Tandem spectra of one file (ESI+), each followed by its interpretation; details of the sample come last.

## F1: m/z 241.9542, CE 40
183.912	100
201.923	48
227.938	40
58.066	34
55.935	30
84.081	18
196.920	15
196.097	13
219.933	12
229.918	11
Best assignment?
Reads as iron adduct ion (FeC4H10O6S+). The spectrum may be mixed. RT 226 s.

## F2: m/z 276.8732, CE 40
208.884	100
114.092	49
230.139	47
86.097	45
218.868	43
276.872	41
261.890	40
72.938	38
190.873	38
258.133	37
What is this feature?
Reads as inorganic or metal-containing ion. The spectrum may be mixed. RT 225 s.

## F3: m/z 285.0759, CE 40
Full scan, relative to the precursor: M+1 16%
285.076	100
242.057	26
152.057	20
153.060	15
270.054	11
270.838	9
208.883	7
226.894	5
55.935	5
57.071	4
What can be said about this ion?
Ion formula probably C16H13O5+. The call may need more than this one scan. RT 227 s.

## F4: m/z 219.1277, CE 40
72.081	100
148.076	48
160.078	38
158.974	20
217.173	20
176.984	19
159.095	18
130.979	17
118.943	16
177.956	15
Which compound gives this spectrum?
Ion formula probably C8H19N4OS+. The call may need more than this one scan. The spectrum may be mixed. RT 228 s.

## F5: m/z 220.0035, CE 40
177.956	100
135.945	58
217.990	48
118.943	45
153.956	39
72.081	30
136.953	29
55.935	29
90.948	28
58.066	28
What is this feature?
Reads as inorganic or metal-containing ion. The spectrum may be mixed. RT 226 s.

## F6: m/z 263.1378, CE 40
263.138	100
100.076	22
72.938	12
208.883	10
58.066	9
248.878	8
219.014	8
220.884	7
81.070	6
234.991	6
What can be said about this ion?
Fragments with one fitting formula: 100.076 C5H10NO+, 81.070 C6H9+, 58.066 C3H8N+. The spectrum may be mixed. RT 226 s.

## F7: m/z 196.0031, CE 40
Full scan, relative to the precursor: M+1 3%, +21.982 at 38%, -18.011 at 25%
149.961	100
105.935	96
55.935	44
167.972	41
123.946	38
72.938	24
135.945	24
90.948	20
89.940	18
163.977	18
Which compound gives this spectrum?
Reads as inorganic or metal-containing ion. RT 225 s.

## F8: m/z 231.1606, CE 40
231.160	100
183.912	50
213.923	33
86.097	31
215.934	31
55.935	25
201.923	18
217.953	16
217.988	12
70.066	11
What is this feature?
Fragments with one fitting formula: 70.066 C4H8N+. Commonly read as 70.066 (proline immonium), though other structures fit. The spectrum may be mixed. RT 229 s.

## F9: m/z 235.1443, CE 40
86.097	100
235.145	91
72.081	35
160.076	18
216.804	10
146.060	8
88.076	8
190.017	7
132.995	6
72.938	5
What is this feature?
[M+H]+ of C13H18N2O2; a weak lead is CC(O)CNCCc1c[nH]c2ccc(O)cc12 or something close to it. The call may need more than this one scan. The spectrum may be mixed. RT 225 s.
Candidates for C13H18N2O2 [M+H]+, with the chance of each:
  38% CC(O)CNCCc1c[nH]c2ccc(O)cc12
  3% CC(CO)NCCc1c[nH]c2ccc(O)cc12
  59% other

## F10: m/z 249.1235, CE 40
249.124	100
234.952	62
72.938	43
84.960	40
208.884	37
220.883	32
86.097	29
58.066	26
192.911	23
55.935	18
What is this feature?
Reads as inorganic or metal-containing ion. The spectrum may be mixed. RT 228 s.

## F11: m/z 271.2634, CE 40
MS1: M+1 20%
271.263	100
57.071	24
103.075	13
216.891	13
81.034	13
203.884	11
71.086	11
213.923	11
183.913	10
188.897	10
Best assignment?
Fragments: 103.075 C5H11O2+, 71.086 C5H11+, 57.071 C4H9+. Ion C17H35O2+, likely [M+H]+ of C17H34O2; structure open. RT 227 s.

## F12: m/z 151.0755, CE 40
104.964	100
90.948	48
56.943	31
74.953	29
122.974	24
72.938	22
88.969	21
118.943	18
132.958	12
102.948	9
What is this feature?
Reads as inorganic or metal-containing ion. The spectrum may be mixed. RT 228 s.

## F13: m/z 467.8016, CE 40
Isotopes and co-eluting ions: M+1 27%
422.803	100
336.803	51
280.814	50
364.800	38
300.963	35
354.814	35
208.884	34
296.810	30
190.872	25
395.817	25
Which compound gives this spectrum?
Reads as inorganic or metal-containing ion. RT 224 s.

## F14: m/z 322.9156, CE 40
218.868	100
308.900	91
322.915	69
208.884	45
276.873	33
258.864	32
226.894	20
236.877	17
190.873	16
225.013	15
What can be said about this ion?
Reads as inorganic or metal-containing ion. RT 227 s.

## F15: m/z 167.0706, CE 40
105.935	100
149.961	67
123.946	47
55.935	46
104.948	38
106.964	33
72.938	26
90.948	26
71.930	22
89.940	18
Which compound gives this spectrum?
Ion formula probably C9H11O3+. May be an in-source fragment. Some main peaks are unassigned, so the spectrum may be mixed. The spectrum may be mixed. RT 228 s.

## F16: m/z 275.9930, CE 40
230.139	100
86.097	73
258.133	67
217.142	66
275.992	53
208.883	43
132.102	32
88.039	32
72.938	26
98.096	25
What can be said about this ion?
Reads as inorganic or metal-containing ion. A better scan would help confirm this. The spectrum may be mixed. RT 225 s.

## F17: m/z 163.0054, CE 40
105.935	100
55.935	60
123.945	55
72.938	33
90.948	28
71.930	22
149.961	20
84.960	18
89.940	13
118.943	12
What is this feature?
Reads as inorganic or metal-containing ion. The spectrum may be mixed. RT 228 s.

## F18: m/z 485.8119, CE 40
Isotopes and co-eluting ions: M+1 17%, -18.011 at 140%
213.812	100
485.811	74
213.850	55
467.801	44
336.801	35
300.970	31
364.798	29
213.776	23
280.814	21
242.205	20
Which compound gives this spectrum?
Reads as inorganic or metal-containing ion. RT 225 s.

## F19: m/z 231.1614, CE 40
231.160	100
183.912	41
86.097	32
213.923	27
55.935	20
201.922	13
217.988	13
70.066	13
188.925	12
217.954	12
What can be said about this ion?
Ion formula probably C11H21N2O3+. What was isolated is the M+2 isotope of that ion. The spectrum may be mixed. RT 228 s.

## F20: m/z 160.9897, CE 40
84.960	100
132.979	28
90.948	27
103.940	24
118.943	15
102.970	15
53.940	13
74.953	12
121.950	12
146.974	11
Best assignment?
Reads as inorganic or metal-containing ion. The spectrum may be mixed. RT 228 s.

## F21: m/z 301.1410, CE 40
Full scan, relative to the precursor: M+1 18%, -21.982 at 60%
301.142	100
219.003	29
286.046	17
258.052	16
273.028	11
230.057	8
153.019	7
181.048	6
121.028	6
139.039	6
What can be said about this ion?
The ion is C16H22NaO4+. Another ion of the same compound would help confirm this. RT 226 s.

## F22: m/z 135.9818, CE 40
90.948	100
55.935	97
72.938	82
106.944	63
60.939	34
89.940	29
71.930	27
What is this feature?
Reads as inorganic or metal-containing ion. The spectrum may be mixed. RT 225 s.

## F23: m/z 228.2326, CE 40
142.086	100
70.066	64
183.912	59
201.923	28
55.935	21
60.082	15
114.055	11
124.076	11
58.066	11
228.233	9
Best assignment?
Fragments with one fitting formula: 70.066 C4H8N+, 60.082 C3H10N+, 58.066 C3H8N+. Commonly read as 70.066 (proline immonium), though other structures fit. The spectrum may be mixed. RT 227 s.

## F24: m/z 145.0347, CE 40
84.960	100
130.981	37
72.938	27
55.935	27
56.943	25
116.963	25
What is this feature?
Reads as inorganic or metal-containing ion. The spectrum may be mixed. RT 228 s.

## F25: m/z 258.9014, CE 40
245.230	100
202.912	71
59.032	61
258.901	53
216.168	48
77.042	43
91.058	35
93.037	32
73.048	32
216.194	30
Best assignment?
Unknown. The spectrum may be mixed. RT 227 s.

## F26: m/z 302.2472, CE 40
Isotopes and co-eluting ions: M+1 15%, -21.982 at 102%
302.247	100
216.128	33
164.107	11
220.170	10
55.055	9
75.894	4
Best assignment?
Ion formula probably C20H32NO+. A better scan would help confirm this. RT 224 s.

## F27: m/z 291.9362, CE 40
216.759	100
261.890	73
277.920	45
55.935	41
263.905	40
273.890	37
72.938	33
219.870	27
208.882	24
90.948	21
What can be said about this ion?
Reads as inorganic or metal-containing ion. The spectrum may be mixed. RT 227 s.

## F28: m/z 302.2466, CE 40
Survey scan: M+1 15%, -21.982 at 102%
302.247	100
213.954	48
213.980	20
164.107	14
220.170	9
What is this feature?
Ion formula probably C20H32NO+. A better scan would help confirm this. RT 224 s.

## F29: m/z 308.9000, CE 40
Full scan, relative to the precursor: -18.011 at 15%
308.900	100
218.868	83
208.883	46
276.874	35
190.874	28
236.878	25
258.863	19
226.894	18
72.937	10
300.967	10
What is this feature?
Reads as inorganic or metal-containing ion. RT 225 s.

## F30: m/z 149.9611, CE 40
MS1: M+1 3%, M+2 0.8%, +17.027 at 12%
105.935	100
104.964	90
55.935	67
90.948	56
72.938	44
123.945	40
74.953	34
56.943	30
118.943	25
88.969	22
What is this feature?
Reads as inorganic or metal-containing ion. RT 227 s.

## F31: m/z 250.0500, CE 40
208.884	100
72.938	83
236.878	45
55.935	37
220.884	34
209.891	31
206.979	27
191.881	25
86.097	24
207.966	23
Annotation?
Reads as inorganic or metal-containing ion. The spectrum may be mixed. RT 225 s.

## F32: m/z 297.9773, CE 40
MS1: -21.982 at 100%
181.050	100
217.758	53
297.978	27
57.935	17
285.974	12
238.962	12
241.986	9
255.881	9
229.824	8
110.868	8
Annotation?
Reads as inorganic or metal-containing ion. RT 226 s.

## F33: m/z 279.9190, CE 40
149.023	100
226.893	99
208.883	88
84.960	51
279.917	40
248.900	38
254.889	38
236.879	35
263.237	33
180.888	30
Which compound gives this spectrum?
Unassigned. The spectrum may be mixed. RT 226 s.

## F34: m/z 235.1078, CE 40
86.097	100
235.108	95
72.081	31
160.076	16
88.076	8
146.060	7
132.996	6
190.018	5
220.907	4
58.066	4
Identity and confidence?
Assigned ions: 160.076 C10H10NO+, 146.060 C9H8NO+, 88.076 C4H10NO+, 72.081 C4H10N+. Ion C12H15N2O3+, likely [M+H]+ of C12H14N2O3; structure open. The spectrum may be mixed. RT 224 s.

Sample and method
Sample origin: Triticum aestivum
Mass spectrometer: Thermo Q Exactive HF-X Orbitrap
Extract: 80% methanol
Method: positive polarity, C18
Strain: Zhengmai 7698
Material: grain
Run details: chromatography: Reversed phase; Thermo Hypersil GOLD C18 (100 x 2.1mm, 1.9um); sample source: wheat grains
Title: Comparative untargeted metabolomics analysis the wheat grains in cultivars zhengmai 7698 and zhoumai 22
